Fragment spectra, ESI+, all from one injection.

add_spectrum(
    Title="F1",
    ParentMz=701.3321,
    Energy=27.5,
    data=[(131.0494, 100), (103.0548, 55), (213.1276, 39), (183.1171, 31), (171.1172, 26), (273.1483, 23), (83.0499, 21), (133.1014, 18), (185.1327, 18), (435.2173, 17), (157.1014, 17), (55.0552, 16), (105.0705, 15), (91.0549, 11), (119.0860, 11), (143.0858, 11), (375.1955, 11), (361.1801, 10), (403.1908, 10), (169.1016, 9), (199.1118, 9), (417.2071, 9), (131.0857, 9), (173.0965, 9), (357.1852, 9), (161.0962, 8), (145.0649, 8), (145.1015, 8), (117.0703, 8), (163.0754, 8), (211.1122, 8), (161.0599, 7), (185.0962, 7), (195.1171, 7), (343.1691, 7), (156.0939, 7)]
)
Formula candidates: C41H49O10+, score 0.55. The first would be C41H48O10 as [M+H]+. Under C41H49O10+: assigned ions: 435.2173 C27H31O5+, 417.2071 C27H29O4+, 403.1908 C26H27O4+, 375.1955 C25H27O3+, 361.1801 C24H25O3+, 357.1852 C25H25O2+, 343.1691 C24H23O2+, 273.1483 C17H21O3+, 213.1276 C15H17O+, 211.1122 C15H15O+, 199.1118 C14H15O+, 195.1171 C15H15+, 185.1327 C14H17+, 185.0962 C13H13O+, 183.1171 C14H15+, 173.0965 C12H13O+, 171.1172 C13H15+, 169.1016 C13H13+, 163.0754 C10H11O2+, 161.0962 C11H13O+, 161.0599 C10H9O2+, 157.1014 C12H13+, 145.1015 C11H13+, 145.0649 C10H9O+, 143.0858 C11H11+, 133.1014 C10H13+, 131.0857 C10H11+, 131.0494 C9H7O+, 119.0860 C9H11+, 117.0703 C9H9+, 105.0705 C8H9+, 103.0548 C8H7+, 91.0549 C7H7+, 83.0499 C5H7O+, 55.0552 C4H7+. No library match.

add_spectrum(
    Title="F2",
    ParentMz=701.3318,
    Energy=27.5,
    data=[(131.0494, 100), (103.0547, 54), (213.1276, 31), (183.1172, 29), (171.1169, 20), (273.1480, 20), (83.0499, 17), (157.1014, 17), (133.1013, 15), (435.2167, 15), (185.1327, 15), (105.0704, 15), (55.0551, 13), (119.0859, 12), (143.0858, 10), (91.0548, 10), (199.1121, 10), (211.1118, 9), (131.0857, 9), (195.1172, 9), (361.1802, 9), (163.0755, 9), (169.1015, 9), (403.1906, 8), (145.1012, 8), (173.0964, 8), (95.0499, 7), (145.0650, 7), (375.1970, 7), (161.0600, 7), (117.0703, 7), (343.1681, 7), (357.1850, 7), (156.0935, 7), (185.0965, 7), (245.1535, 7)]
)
Formula candidates: C41H49O10+, score 0.64. The first would be C41H48O10 as [M+H]+. Under C41H49O10+: main product ions: 435.2167 C27H31O5+, 403.1906 C26H27O4+, 375.1970 C25H27O3+, 361.1802 C24H25O3+, 357.1850 C25H25O2+, 245.1535 C16H21O2+, 213.1276 C15H17O+, 211.1118 C15H15O+, 199.1121 C14H15O+, 195.1172 C15H15+, 185.1327 C14H17+, 185.0965 C13H13O+, 183.1172 C14H15+, 173.0964 C12H13O+, 171.1169 C13H15+, 169.1015 C13H13+, 163.0755 C10H11O2+, 161.0600 C10H9O2+, 157.1014 C12H13+, 145.1012 C11H13+, 145.0650 C10H9O+, 143.0858 C11H11+, 133.1013 C10H13+, 131.0857 C10H11+, 131.0494 C9H7O+, 119.0859 C9H11+, 117.0703 C9H9+, 105.0704 C8H9+, 103.0547 C8H7+, 95.0499 C6H7O+, 91.0548 C7H7+, 83.0499 C5H7O+, 55.0551 C4H7+. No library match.

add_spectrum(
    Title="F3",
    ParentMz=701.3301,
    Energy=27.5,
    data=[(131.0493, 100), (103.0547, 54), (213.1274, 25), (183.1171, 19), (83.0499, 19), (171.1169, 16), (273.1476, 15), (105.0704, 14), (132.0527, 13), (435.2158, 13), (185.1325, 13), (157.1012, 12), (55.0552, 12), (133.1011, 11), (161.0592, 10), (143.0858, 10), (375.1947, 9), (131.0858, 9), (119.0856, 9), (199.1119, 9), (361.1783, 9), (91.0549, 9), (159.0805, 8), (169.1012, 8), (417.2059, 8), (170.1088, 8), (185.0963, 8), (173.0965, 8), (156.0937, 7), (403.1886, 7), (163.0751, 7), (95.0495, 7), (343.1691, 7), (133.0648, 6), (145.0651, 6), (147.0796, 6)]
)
Formula candidates: C40H44F3N4O4+, score 0.58; C39H50NaO10+, score 0.16. The first would be C40H43F3N4O4 as [M+H]+. Under C40H44F3N4O4+: peaks explained: 435.2158 C25H30F3O3+, 375.1947 C23H26F3O+, 273.1476 C15H20F3O+, 213.1274 C15H17O+, 199.1119 C14H15O+, 185.1325 C14H17+, 185.0963 C13H13O+, 183.1171 C14H15+, 173.0965 C12H13O+, 171.1169 C13H15+, 170.1088 C8H13FN3+, 169.1012 C13H13+, 163.0751 C10H11O2+, 159.0805 C11H11O+, 157.1012 C12H13+, 156.0937 C7H11FN3+, 145.0651 C10H9O+, 143.0858 C11H11+, 133.1011 C10H13+, 133.0648 C9H9O+, 131.0858 C10H11+, 131.0493 C9H7O+, 119.0856 C9H11+, 95.0495 C6H7O+, 83.0499 C5H7O+, 55.0552 C4H7+. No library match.

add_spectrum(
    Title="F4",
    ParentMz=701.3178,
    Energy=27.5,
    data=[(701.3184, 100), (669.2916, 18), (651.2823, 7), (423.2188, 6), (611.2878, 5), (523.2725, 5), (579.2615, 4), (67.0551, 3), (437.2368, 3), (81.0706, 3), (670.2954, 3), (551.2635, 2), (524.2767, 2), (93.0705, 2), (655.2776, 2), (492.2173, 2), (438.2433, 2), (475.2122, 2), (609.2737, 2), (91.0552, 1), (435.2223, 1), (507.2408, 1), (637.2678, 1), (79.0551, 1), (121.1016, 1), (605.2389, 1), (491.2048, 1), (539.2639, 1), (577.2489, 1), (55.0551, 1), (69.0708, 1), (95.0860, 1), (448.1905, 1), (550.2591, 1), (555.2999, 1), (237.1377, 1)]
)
C38H45N4O9+; most likely C38H44N4O9 as [M+H]+. No structure assigned. Class: Tetrapyrroles and derivatives. Confidence 0.76.
Peaks: 55.0551 C4H7+; 67.0551 C5H7+; 69.0708 C5H9+; 79.0551 C6H7+; 81.0706 C6H9+; 91.0552 C7H7+; 93.0705 C7H9+; 95.0860 C7H11+; 121.1016 C9H13+; 438.2433 C30H32NO2+; 475.2122 C29H31O6+; 491.2048 C24H31N2O9+; 492.2173 C32H30NO4+; 523.2725 C32H35N4O3+; 524.2767 C29H38N3O6+; 551.2635 C30H37N3O7+•; 611.2878 C35H39N4O6+ loss of C3H6O3; 637.2678 C36H37N4O7+ loss of C2H8O2; 651.2823 C37H39N4O7+ loss of CH6O2; 655.2776 C36H39N4O8+ loss of C2H6O; 669.2916 C37H41N4O8+ loss of CH4O; 701.3184 precursor

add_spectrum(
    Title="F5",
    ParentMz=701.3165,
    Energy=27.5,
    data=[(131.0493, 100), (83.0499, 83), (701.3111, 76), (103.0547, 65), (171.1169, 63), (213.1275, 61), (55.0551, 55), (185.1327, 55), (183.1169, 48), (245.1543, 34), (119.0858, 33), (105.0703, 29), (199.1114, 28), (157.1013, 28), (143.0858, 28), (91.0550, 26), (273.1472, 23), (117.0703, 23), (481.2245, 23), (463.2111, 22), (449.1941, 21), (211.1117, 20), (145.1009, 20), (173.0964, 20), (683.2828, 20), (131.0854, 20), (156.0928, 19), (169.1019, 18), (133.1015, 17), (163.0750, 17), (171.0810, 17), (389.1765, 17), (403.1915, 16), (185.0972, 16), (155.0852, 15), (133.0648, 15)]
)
Small ions: 171.1169 C13H15+, 169.1019 C13H13+, 157.1013 C12H13+, 143.0858 C11H11+, 133.1015 C10H13+, 131.0854 C10H11+, 119.0858 C9H11+, 117.0703 C9H9+, 105.0703 C8H9+, 103.0547 C8H7+, 91.0550 C7H7+, 83.0499 C5H7O+. No confident formula. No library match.

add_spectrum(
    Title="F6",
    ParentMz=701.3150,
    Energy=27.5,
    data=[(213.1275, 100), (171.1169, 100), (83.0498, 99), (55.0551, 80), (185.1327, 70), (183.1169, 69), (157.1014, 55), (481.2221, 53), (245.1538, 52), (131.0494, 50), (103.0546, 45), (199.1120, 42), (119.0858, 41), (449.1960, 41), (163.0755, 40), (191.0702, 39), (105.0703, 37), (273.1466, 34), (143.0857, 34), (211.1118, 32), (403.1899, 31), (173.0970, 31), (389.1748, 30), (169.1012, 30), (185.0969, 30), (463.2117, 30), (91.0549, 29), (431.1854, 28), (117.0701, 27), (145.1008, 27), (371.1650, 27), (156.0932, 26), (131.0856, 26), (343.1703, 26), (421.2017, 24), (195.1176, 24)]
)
Small ions: 171.1169 C13H15+, 169.1012 C13H13+, 157.1014 C12H13+, 143.0857 C11H11+, 131.0856 C10H11+, 119.0858 C9H11+, 117.0701 C9H9+, 105.0703 C8H9+, 103.0546 C8H7+, 91.0549 C7H7+, 83.0498 C5H7O+. Formula candidates: C30H54O16P+, score 0.30; C35H50NaO13+, score 0.11; C37H49O13+, score 0.09. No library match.

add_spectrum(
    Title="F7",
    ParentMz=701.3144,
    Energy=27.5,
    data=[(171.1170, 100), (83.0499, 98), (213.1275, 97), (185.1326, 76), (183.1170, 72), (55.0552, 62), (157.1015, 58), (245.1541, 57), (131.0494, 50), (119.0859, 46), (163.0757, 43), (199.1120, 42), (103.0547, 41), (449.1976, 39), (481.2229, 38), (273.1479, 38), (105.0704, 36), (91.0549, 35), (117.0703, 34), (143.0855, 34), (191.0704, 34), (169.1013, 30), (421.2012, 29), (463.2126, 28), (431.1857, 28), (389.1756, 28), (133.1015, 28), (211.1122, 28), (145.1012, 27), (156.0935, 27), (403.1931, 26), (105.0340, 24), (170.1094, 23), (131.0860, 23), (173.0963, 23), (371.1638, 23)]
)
Small ions: 171.1170 C13H15+, 169.1013 C13H13+, 157.1015 C12H13+, 145.1012 C11H13+, 143.0855 C11H11+, 133.1015 C10H13+, 131.0860 C10H11+, 119.0859 C9H11+, 117.0703 C9H9+, 105.0704 C8H9+, 103.0547 C8H7+, 91.0549 C7H7+, 83.0499 C5H7O+. Formula candidates: C42H42FN4O5+, score 0.41. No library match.

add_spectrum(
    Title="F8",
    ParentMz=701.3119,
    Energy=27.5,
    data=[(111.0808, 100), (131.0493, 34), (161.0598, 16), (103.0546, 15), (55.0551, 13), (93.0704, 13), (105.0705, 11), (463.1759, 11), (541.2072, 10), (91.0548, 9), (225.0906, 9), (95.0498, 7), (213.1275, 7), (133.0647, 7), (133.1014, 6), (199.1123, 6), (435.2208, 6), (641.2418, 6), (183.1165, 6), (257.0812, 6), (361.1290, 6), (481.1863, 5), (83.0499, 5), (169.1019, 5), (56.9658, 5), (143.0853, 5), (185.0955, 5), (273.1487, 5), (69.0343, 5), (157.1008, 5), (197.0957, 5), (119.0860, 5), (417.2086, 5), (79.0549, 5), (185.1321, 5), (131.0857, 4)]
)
Small ions: 169.1019 C13H13+, 133.1014 C10H13+, 133.0647 C9H9O+, 111.0808 C7H11O+, 105.0705 C8H9+, 103.0546 C8H7+, 95.0498 C6H7O+, 93.0704 C7H9+, 91.0548 C7H7+, 83.0499 C5H7O+. No confident formula. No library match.

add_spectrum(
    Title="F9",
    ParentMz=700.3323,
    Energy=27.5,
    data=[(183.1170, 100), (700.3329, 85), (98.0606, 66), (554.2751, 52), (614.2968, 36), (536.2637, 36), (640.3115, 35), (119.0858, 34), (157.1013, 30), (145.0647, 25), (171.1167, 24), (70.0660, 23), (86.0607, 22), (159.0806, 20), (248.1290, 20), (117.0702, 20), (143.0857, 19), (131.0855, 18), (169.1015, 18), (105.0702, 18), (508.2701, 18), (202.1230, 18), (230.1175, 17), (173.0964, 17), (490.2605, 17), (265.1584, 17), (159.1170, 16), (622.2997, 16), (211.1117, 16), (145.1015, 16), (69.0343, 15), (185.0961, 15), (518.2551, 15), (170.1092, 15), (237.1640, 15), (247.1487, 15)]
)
Best ion formula, uncertain: C37H50NO12+. Confidence 0.83.
Peaks: 69.0343 C4H5O+; 70.0660 C4H8N+; 86.0607 C4H8NO+; 98.0606 C5H8NO+; 105.0702 C8H9+; 117.0702 C9H9+; 119.0858 C9H11+; 131.0855 C10H11+; 143.0857 C11H11+; 145.0647 C10H9O+; 145.1015 C11H13+; 157.1013 C12H13+; 159.0806 C11H11O+; 159.1170 C12H15+; 169.1015 C13H13+; 170.1092 C13H14+•; 171.1167 C13H15+; 173.0964 C12H13O+; 183.1170 C14H15+; 185.0961 C13H13O+; 202.1230 C13H16NO+; 211.1117 C15H15O+; 230.1175 C14H16NO2+; 237.1640 C18H21+; 247.1487 C19H19+; 248.1290 C14H18NO3+; 490.2605 C30H36NO5+; 508.2701 C30H38NO6+; 518.2551 C31H36NO6+; 536.2637 C28H40O10+•; 554.2751 C31H40NO8+; 614.2968 C33H44NO10+ loss of C4H6O2; 622.2997 C32H46O12+•; 640.3115 C35H46NO10+ loss of C2H4O2; 700.3329 precursor

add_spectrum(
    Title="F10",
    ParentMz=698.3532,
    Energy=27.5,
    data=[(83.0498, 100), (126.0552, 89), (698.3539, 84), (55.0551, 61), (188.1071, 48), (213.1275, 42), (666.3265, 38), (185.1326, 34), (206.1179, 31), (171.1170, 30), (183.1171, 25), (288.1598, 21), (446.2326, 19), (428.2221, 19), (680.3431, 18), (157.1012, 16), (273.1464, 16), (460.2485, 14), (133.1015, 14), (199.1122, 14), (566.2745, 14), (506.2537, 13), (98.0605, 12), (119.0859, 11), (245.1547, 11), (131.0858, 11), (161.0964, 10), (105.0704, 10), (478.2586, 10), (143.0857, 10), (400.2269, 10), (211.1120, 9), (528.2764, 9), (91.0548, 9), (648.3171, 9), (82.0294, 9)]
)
Best ion formula, uncertain: C38H52NO11+. Confidence 0.79.
Peaks: 55.0551 C4H7+; 82.0294 C4H4NO+; 83.0498 C5H7O+; 91.0548 C7H7+; 98.0605 C5H8NO+; 105.0704 C8H9+; 119.0859 C9H11+; 126.0552 C6H8NO2+; 131.0858 C10H11+; 133.1015 C10H13+; 143.0857 C11H11+; 157.1012 C12H13+; 161.0964 C11H13O+; 171.1170 C13H15+; 183.1171 C14H15+; 185.1326 C14H17+; 188.1071 C12H14NO+; 199.1122 C14H15O+; 206.1179 C12H16NO2+; 211.1120 C15H15O+; 213.1275 C15H17O+; 245.1547 C16H21O2+; 288.1598 C17H22NO3+; 400.2269 C27H30NO2+; 428.2221 C28H30NO3+; 446.2326 C28H32NO4+; 460.2485 C29H34NO4+; 478.2586 C29H36NO5+; 506.2537 C30H36NO6+; 648.3171 C37H46NO9+ loss of CH6O2; 680.3431 C38H50NO10+ loss of H2O; 698.3539 precursor

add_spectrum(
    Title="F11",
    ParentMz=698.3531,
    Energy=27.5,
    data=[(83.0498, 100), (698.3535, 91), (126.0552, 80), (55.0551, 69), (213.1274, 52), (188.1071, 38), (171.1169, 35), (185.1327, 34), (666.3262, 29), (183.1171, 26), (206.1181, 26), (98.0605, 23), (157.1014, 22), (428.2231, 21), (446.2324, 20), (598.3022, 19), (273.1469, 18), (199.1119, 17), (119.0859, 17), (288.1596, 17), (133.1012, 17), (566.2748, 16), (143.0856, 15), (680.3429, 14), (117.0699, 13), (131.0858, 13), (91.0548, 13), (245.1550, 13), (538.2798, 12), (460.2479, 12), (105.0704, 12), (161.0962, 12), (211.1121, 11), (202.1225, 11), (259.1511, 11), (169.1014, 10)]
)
Best ion formula, uncertain: C38H52NO11+. Confidence 0.79.
Peaks: 55.0551 C4H7+; 83.0498 C5H7O+; 91.0548 C7H7+; 98.0605 C5H8NO+; 105.0704 C8H9+; 117.0699 C9H9+; 119.0859 C9H11+; 126.0552 C6H8NO2+; 131.0858 C10H11+; 133.1012 C10H13+; 143.0856 C11H11+; 157.1014 C12H13+; 161.0962 C11H13O+; 169.1014 C13H13+; 171.1169 C13H15+; 183.1171 C14H15+; 185.1327 C14H17+; 188.1071 C12H14NO+; 199.1119 C14H15O+; 202.1225 C13H16NO+; 206.1181 C12H16NO2+; 211.1121 C15H15O+; 213.1274 C15H17O+; 245.1550 C16H21O2+; 288.1596 C17H22NO3+; 428.2231 C28H30NO3+; 446.2324 C28H32NO4+; 460.2479 C26H36O7+•; 538.2798 C31H40NO7+; 566.2748 C32H40NO8+; 598.3022 C33H44NO9+; 680.3429 C38H50NO10+ loss of H2O; 698.3535 precursor

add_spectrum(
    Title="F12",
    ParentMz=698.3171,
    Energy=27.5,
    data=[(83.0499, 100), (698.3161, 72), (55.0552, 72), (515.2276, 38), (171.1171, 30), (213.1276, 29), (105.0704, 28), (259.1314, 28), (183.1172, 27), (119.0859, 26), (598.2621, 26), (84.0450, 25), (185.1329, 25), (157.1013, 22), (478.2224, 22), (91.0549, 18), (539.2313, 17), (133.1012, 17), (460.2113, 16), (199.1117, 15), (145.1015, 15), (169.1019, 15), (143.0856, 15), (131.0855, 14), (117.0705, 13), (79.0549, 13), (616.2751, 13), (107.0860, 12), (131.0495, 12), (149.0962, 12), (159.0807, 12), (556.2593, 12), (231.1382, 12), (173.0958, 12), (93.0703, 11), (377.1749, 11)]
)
Best ion formula, uncertain: C37H48NO12+. Confidence 0.79.
Peaks: 55.0552 C4H7+; 79.0549 C6H7+; 83.0499 C5H7O+; 84.0450 C4H6NO+; 91.0549 C7H7+; 93.0703 C7H9+; 105.0704 C8H9+; 107.0860 C8H11+; 117.0705 C9H9+; 119.0859 C9H11+; 131.0495 C9H7O+; 131.0855 C10H11+; 133.1012 C10H13+; 143.0856 C11H11+; 145.1015 C11H13+; 149.0962 C10H13O+; 157.1013 C12H13+; 159.0807 C11H11O+; 169.1019 C13H13+; 171.1171 C13H15+; 173.0958 C12H13O+; 183.1172 C14H15+; 185.1329 C14H17+; 199.1117 C14H15O+; 213.1276 C15H17O+; 231.1382 C15H19O2+; 377.1749 C24H25O4+; 460.2113 C25H32O8+•; 478.2224 C28H32NO6+; 515.2276 C28H35O9+; 616.2751 C32H42NO11+ loss of C5H6O; 698.3161 precursor

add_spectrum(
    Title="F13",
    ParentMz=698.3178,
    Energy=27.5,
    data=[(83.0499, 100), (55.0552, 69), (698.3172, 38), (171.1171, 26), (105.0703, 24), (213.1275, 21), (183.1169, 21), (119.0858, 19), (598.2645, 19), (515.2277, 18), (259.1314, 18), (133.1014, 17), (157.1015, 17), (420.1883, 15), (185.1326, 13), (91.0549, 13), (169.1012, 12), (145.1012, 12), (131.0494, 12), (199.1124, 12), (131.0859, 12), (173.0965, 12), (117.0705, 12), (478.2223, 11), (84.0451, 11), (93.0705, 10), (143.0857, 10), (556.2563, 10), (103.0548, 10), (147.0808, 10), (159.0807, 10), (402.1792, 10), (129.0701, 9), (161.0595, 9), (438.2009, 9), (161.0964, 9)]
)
Best ion formula, uncertain: C37H48NO12+. Confidence 0.79.
Peaks: 55.0552 C4H7+; 83.0499 C5H7O+; 84.0451 C4H6NO+; 91.0549 C7H7+; 93.0705 C7H9+; 103.0548 C8H7+; 105.0703 C8H9+; 117.0705 C9H9+; 119.0858 C9H11+; 129.0701 C10H9+; 131.0494 C9H7O+; 131.0859 C10H11+; 133.1014 C10H13+; 143.0857 C11H11+; 145.1012 C11H13+; 147.0808 C10H11O+; 157.1015 C12H13+; 159.0807 C11H11O+; 161.0595 C10H9O2+; 161.0964 C11H13O+; 169.1012 C13H13+; 171.1171 C13H15+; 173.0965 C12H13O+; 183.1169 C14H15+; 185.1326 C14H17+; 199.1124 C14H15O+; 213.1275 C15H17O+; 420.1883 C18H30NO10+; 478.2223 C28H32NO6+; 515.2277 C28H35O9+; 556.2563 C30H38NO9+; 598.2645 C32H40NO10+; 698.3172 precursor

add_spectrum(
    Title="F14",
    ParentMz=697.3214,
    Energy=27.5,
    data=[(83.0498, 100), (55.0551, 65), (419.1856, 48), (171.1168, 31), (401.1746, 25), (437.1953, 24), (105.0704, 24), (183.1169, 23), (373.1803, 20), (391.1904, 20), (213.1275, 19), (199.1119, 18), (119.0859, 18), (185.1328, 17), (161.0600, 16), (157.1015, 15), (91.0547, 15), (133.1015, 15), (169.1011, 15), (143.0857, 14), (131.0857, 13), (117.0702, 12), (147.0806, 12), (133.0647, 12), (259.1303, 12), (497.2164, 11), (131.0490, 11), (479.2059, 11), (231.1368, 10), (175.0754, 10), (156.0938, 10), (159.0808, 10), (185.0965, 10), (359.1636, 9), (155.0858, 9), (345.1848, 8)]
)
C38H49O12+; most likely C38H48O12 as [M+H]+. No structure assigned. Confidence 0.85.
Peaks: 55.0551 C4H7+; 83.0498 C5H7O+; 91.0547 C7H7+; 105.0704 C8H9+; 117.0702 C9H9+; 119.0859 C9H11+; 131.0490 C9H7O+; 131.0857 C10H11+; 133.0647 C9H9O+; 133.1015 C10H13+; 143.0857 C11H11+; 147.0806 C10H11O+; 155.0858 C12H11+; 157.1015 C12H13+; 159.0808 C11H11O+; 161.0600 C10H9O2+; 169.1011 C13H13+; 171.1168 C13H15+; 175.0754 C11H11O2+; 183.1169 C14H15+; 185.0965 C13H13O+; 185.1328 C14H17+; 199.1119 C14H15O+; 213.1275 C15H17O+; 345.1848 C24H25O2+; 373.1803 C25H25O3+; 391.1904 C25H27O4+; 401.1746 C26H25O4+; 419.1856 C26H27O5+

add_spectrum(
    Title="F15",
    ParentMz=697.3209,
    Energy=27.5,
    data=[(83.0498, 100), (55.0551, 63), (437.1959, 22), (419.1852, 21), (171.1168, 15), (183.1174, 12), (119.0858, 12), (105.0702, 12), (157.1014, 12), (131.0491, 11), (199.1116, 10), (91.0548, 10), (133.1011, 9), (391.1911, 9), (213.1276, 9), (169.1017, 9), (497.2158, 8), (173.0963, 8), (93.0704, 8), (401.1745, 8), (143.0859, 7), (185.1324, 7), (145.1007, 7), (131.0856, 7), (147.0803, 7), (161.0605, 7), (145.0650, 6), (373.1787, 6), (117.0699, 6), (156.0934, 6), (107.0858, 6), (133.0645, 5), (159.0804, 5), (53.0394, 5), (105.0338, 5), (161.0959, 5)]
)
C38H49O12+; most likely C38H48O12 as [M+H]+. No structure assigned. Confidence 0.85.
Peaks: 53.0394 C4H5+; 55.0551 C4H7+; 83.0498 C5H7O+; 91.0548 C7H7+; 93.0704 C7H9+; 105.0338 C7H5O+; 105.0702 C8H9+; 107.0858 C8H11+; 117.0699 C9H9+; 119.0858 C9H11+; 131.0491 C9H7O+; 131.0856 C10H11+; 133.0645 C9H9O+; 133.1011 C10H13+; 143.0859 C11H11+; 145.0650 C10H9O+; 145.1007 C11H13+; 147.0803 C10H11O+; 157.1014 C12H13+; 159.0804 C11H11O+; 161.0605 C10H9O2+; 161.0959 C11H13O+; 169.1017 C13H13+; 171.1168 C13H15+; 173.0963 C12H13O+; 183.1174 C14H15+; 185.1324 C14H17+; 199.1116 C14H15O+; 213.1276 C15H17O+; 391.1911 C25H27O4+; 419.1852 C26H27O5+; 437.1959 C26H29O6+

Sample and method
Species named by the depositors: Melia azedarach
Acquired on: Q Exactive
Study: Reference metabolome of Melia azedarach, several tissues, redundant spectra removed
